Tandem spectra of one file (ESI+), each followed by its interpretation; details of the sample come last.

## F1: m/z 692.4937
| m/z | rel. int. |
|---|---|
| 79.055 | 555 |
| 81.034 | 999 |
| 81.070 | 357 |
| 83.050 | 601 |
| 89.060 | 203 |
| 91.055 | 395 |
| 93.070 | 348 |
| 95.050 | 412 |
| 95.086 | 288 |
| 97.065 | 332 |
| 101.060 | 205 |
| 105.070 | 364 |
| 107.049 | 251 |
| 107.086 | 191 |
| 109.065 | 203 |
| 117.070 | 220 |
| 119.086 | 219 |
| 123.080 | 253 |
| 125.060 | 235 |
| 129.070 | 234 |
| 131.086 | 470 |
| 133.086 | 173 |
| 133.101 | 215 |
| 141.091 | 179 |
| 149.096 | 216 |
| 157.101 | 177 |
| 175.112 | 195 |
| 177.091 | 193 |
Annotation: Small ions: 157.101 C12H13+, 149.096 C10H13O+, 131.086 C10H11+, 129.070 C10H9+, 125.060 C7H9O2+, 123.080 C8H11O+, 119.086 C9H11+, 117.070 C9H9+, 109.065 C7H9O+, 107.086 C8H11+, 107.049 C7H7O+, 105.070 C8H9+, 101.060 C5H9O2+, 97.065 C6H9O+, 95.086 C7H11+, 95.050 C6H7O+, 93.070 C7H9+, 91.055 C7H7+, 89.060 C4H9O2+, 83.050 C5H7O+, 81.070 C6H9+, 81.034 C5H5O+, 79.055 C6H7+. RT = 4.1 min

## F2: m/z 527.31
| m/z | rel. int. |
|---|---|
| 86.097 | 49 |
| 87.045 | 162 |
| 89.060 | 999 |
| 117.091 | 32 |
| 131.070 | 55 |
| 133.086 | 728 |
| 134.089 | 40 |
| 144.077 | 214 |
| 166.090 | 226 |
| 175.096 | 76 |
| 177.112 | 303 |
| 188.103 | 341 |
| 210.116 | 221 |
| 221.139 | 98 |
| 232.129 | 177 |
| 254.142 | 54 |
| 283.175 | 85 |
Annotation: Small ions: 144.077 C5H10N3O2+, 131.070 C6H11O3+, 89.060 C4H9O2+, 87.045 C4H7O2+. RT = 3.9 min

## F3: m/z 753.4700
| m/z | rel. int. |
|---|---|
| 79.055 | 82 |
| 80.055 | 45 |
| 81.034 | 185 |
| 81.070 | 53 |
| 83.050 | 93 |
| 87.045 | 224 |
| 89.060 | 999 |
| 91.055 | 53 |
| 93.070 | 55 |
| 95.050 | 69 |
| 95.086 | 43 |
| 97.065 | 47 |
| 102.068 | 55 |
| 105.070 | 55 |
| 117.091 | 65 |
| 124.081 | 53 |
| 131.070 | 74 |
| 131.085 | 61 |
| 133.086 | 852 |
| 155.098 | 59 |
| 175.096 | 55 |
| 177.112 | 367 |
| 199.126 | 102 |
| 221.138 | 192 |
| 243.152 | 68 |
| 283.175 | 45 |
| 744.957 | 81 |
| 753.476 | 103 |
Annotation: Small ions: 131.085 C10H11+, 131.070 C6H11O3+, 117.091 C6H13O2+, 105.070 C8H9+, 95.050 C6H7O+, 93.070 C7H9+, 91.055 C7H7+, 89.060 C4H9O2+, 87.045 C4H7O2+, 83.050 C5H7O+, 81.070 C6H9+, 81.034 C5H5O+, 79.055 C6H7+. RT = 4.2 min

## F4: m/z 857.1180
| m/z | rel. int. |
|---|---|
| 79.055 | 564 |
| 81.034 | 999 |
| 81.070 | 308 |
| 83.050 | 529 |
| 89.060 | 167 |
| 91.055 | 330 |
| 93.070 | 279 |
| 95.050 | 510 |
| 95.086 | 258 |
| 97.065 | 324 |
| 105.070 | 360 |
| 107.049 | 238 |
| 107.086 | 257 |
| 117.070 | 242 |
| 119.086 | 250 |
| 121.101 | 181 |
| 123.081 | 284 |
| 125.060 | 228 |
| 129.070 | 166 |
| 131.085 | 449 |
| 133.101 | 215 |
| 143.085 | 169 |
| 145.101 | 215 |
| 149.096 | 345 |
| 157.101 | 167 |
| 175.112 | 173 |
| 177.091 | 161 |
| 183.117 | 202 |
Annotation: Small ions: 157.101 C12H13+, 149.096 C10H13O+, 145.101 C11H13+, 143.085 C11H11+, 131.085 C10H11+, 129.070 C10H9+, 125.060 C7H9O2+, 123.081 C8H11O+, 121.101 C9H13+, 119.086 C9H11+, 117.070 C9H9+, 107.086 C8H11+, 107.049 C7H7O+, 105.070 C8H9+, 97.065 C6H9O+, 95.086 C7H11+, 95.050 C6H7O+, 93.070 C7H9+, 91.055 C7H7+, 89.060 C4H9O2+, 83.050 C5H7O+, 81.070 C6H9+, 81.034 C5H5O+, 79.055 C6H7+. RT = 4.2 min

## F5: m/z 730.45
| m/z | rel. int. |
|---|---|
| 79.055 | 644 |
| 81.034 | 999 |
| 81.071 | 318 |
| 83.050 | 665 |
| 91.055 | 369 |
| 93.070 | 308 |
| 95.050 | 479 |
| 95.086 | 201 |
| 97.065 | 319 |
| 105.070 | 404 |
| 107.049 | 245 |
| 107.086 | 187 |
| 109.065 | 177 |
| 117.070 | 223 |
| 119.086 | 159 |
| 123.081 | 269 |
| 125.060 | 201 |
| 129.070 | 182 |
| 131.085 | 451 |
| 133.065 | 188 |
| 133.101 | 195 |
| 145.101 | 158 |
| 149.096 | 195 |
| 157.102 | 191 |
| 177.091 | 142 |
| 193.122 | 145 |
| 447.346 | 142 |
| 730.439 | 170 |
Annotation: Small ions: 157.102 C12H13+, 149.096 C10H13O+, 145.101 C11H13+, 131.085 C10H11+, 129.070 C10H9+, 125.060 C7H9O2+, 123.081 C8H11O+, 119.086 C9H11+, 117.070 C9H9+, 109.065 C7H9O+, 107.086 C8H11+, 107.049 C7H7O+, 105.070 C8H9+, 97.065 C6H9O+, 95.086 C7H11+, 95.050 C6H7O+, 93.070 C7H9+, 91.055 C7H7+, 83.050 C5H7O+, 81.071 C6H9+, 81.034 C5H5O+, 79.055 C6H7+. RT = 4.0 min

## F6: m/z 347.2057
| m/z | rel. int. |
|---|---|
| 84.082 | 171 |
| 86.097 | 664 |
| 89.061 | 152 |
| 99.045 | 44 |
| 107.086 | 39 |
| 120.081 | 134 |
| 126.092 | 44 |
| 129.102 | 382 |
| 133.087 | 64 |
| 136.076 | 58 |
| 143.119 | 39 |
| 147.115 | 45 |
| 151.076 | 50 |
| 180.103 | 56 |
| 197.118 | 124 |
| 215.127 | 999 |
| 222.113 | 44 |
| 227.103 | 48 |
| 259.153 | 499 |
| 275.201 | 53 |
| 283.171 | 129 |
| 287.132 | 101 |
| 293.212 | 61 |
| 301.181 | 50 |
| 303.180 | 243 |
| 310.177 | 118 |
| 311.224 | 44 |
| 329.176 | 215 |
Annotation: Small ions: 136.076 C8H10NO+, 129.102 C6H13N2O+, 120.081 C8H10N+, 86.097 C5H12N+. RT = 4.2 min

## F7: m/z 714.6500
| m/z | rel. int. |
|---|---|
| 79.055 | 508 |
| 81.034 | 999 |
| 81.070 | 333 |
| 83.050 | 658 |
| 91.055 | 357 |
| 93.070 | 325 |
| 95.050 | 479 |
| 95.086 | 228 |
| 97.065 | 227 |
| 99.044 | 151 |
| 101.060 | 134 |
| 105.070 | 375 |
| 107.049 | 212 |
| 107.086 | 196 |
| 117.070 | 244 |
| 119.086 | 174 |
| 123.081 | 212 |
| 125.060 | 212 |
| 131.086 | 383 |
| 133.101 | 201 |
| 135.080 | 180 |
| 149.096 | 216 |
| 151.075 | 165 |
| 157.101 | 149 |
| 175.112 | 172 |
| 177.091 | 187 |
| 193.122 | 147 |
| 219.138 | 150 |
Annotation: Small ions: 157.101 C12H13+, 149.096 C10H13O+, 135.080 C9H11O+, 131.086 C10H11+, 125.060 C7H9O2+, 123.081 C8H11O+, 119.086 C9H11+, 117.070 C9H9+, 107.086 C8H11+, 107.049 C7H7O+, 105.070 C8H9+, 101.060 C5H9O2+, 99.044 C5H7O2+, 97.065 C6H9O+, 95.086 C7H11+, 95.050 C6H7O+, 93.070 C7H9+, 91.055 C7H7+, 83.050 C5H7O+, 81.070 C6H9+, 81.034 C5H5O+, 79.055 C6H7+. RT = 4.0 min

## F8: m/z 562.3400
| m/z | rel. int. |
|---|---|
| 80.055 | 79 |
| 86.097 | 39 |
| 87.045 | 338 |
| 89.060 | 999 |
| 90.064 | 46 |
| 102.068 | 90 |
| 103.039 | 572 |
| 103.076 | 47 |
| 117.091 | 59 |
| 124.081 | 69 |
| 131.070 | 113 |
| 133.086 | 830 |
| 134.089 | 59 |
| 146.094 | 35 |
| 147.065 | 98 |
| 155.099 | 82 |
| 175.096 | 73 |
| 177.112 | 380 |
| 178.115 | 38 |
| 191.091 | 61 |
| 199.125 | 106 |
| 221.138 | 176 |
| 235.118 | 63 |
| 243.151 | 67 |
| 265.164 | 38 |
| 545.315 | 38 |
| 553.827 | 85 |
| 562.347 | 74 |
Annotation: Small ions: 131.070 C6H11O3+, 117.091 C6H13O2+, 103.039 C4H7O3+, 89.060 C4H9O2+, 87.045 C4H7O2+. RT = 4.0 min

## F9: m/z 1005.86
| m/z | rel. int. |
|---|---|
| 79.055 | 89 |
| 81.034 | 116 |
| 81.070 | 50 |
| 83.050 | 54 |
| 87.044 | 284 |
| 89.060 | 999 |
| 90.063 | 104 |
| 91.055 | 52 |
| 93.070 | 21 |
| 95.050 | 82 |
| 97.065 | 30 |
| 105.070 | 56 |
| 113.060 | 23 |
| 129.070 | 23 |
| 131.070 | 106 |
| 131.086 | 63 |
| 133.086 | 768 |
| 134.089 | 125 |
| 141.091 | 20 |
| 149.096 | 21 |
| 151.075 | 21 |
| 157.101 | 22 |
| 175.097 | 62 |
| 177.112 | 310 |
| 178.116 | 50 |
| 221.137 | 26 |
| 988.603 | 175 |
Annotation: Small ions: 131.086 C10H11+, 131.070 C6H11O3+, 105.070 C8H9+, 95.050 C6H7O+, 91.055 C7H7+, 89.060 C4H9O2+, 87.044 C4H7O2+, 83.050 C5H7O+, 81.034 C5H5O+, 79.055 C6H7+. RT = 3.9 min

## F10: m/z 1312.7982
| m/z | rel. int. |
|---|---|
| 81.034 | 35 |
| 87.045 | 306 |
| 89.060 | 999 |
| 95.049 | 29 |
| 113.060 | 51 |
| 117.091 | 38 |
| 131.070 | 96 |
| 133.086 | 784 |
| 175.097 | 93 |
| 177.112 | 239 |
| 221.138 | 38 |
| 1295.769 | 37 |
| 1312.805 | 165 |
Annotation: Small ions: 131.070 C6H11O3+, 113.060 C6H9O2+, 89.060 C4H9O2+, 87.045 C4H7O2+. RT = 4.1 min

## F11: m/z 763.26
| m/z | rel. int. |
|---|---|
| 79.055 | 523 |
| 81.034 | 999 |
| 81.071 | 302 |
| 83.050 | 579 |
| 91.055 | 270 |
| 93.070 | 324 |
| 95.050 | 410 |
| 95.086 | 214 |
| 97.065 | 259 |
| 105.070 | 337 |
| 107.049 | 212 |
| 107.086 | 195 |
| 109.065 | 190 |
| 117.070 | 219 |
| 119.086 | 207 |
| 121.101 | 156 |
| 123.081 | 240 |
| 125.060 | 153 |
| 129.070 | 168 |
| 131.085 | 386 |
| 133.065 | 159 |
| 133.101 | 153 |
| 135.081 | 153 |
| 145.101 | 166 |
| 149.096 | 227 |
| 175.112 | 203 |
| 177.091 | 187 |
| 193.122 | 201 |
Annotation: Small ions: 145.101 C11H13+, 135.081 C9H11O+, 131.085 C10H11+, 129.070 C10H9+, 125.060 C7H9O2+, 123.081 C8H11O+, 121.101 C9H13+, 119.086 C9H11+, 117.070 C9H9+, 109.065 C7H9O+, 107.086 C8H11+, 107.049 C7H7O+, 105.070 C8H9+, 97.065 C6H9O+, 95.086 C7H11+, 95.050 C6H7O+, 93.070 C7H9+, 91.055 C7H7+, 83.050 C5H7O+, 81.071 C6H9+, 81.034 C5H5O+, 79.055 C6H7+. RT = 3.9 min

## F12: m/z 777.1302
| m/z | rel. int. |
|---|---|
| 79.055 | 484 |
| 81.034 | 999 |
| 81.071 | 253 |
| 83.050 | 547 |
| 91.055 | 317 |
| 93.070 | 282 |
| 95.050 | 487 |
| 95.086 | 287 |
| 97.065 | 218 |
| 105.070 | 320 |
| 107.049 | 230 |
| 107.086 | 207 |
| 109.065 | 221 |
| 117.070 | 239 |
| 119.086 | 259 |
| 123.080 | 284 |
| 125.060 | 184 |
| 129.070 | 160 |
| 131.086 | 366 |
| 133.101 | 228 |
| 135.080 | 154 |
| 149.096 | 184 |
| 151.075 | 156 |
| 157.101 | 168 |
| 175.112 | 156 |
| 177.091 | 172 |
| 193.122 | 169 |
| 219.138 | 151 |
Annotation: Small ions: 157.101 C12H13+, 135.080 C9H11O+, 131.086 C10H11+, 129.070 C10H9+, 125.060 C7H9O2+, 123.080 C8H11O+, 119.086 C9H11+, 117.070 C9H9+, 109.065 C7H9O+, 107.086 C8H11+, 107.049 C7H7O+, 105.070 C8H9+, 97.065 C6H9O+, 95.086 C7H11+, 95.050 C6H7O+, 93.070 C7H9+, 91.055 C7H7+, 83.050 C5H7O+, 81.071 C6H9+, 81.034 C5H5O+, 79.055 C6H7+. RT = 4.1 min

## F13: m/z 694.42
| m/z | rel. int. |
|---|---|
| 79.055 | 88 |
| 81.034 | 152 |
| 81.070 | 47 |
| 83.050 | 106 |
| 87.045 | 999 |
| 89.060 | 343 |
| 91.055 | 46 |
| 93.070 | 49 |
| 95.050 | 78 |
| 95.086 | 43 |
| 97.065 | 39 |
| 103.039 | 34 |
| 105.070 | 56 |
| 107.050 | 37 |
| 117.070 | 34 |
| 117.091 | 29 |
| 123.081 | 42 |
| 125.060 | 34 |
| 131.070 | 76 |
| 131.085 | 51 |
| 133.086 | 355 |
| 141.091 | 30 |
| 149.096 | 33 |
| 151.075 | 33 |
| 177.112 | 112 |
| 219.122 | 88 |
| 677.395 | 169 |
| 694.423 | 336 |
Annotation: Small ions: 131.085 C10H11+, 131.070 C6H11O3+, 105.070 C8H9+, 95.050 C6H7O+, 89.060 C4H9O2+, 87.045 C4H7O2+, 83.050 C5H7O+, 81.034 C5H5O+, 79.055 C6H7+. RT = 3.9 min

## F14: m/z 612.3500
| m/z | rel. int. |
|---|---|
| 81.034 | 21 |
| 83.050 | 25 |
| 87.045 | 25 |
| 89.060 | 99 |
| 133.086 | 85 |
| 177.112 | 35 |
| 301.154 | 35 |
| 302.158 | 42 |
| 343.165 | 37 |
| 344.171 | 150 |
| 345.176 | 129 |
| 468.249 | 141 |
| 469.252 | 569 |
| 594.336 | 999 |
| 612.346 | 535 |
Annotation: Best ion formula, uncertain: C33H47N4O7+. The selected precursor is its M+1 isotope peak. RT = 4.0 min

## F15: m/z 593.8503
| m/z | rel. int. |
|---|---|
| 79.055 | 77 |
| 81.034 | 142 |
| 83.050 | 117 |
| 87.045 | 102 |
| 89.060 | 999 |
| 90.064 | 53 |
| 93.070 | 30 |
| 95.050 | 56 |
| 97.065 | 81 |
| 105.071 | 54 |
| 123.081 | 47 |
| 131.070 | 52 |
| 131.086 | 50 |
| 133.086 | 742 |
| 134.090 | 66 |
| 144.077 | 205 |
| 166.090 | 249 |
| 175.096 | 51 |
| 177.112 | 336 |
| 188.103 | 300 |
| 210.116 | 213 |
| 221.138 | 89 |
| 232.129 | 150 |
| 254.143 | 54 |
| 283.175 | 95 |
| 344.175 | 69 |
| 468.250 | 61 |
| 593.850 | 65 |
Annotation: Small ions: 144.077 C5H10N3O2+, 131.070 C6H11O3+, 97.065 C6H9O+, 95.050 C6H7O+, 89.060 C4H9O2+, 87.045 C4H7O2+, 83.050 C5H7O+, 81.034 C5H5O+. RT = 4.0 min

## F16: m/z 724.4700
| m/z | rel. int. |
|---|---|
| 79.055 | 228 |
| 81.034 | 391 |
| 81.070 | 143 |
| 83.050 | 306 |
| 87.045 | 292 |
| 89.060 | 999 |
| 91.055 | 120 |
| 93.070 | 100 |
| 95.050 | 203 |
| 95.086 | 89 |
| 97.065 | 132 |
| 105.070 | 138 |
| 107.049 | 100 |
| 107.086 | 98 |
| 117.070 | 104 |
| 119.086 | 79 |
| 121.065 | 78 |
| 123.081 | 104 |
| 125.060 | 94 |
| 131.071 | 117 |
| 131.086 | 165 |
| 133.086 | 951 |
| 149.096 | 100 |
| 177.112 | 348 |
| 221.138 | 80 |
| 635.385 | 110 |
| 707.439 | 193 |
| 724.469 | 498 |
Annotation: Small ions: 131.086 C10H11+, 131.071 C6H11O3+, 125.060 C7H9O2+, 123.081 C8H11O+, 121.065 C8H9O+, 119.086 C9H11+, 117.070 C9H9+, 107.086 C8H11+, 107.049 C7H7O+, 105.070 C8H9+, 97.065 C6H9O+, 95.086 C7H11+, 95.050 C6H7O+, 93.070 C7H9+, 91.055 C7H7+, 89.060 C4H9O2+, 87.045 C4H7O2+, 83.050 C5H7O+, 81.070 C6H9+, 81.034 C5H5O+, 79.055 C6H7+. RT = 3.9 min

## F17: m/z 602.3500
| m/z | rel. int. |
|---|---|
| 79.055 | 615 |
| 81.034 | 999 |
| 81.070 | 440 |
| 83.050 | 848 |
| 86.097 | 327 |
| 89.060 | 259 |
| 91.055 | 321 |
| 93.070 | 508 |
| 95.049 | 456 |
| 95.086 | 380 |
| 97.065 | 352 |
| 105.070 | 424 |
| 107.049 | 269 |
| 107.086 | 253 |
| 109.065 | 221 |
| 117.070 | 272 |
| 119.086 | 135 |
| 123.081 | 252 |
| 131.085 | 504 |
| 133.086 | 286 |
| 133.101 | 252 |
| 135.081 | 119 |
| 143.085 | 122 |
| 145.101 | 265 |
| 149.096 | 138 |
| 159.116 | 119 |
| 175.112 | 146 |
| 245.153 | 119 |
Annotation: Small ions: 159.116 C12H15+, 149.096 C10H13O+, 145.101 C11H13+, 143.085 C11H11+, 135.081 C9H11O+, 131.085 C10H11+, 123.081 C8H11O+, 119.086 C9H11+, 117.070 C9H9+, 109.065 C7H9O+, 107.086 C8H11+, 107.049 C7H7O+, 105.070 C8H9+, 97.065 C6H9O+, 95.086 C7H11+, 95.049 C6H7O+, 93.070 C7H9+, 91.055 C7H7+, 89.060 C4H9O2+, 86.097 C5H12N+, 83.050 C5H7O+, 81.070 C6H9+, 81.034 C5H5O+, 79.055 C6H7+. RT = 3.9 min

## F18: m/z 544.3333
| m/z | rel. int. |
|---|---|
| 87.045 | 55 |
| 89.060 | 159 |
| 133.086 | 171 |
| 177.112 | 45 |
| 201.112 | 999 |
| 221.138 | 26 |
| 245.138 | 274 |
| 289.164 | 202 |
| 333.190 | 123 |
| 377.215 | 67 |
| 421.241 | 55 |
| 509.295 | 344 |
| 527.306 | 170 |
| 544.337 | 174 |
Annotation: Small ions: 89.060 C4H9O2+, 87.045 C4H7O2+. RT = 4.2 min

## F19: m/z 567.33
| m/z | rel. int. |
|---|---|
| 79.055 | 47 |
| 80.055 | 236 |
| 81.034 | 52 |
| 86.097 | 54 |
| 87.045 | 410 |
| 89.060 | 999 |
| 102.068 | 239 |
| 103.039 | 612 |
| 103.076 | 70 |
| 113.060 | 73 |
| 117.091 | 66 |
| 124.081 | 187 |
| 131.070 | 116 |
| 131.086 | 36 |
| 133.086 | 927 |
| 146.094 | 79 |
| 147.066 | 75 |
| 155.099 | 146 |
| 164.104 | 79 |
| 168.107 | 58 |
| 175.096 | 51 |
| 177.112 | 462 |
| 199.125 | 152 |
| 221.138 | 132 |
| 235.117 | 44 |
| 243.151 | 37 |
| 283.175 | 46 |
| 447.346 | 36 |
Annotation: Small ions: 131.070 C6H11O3+, 117.091 C6H13O2+, 113.060 C6H9O2+, 103.076 C5H11O2+, 103.039 C4H7O3+, 89.060 C4H9O2+, 87.045 C4H7O2+, 86.097 C5H12N+, 81.034 C5H5O+. RT = 4.0 min

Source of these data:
Organism: Homo sapiens
Instrument: Q Exactive
Method: Q Exactive
Material: feces
Data set: AMG SeedGrant
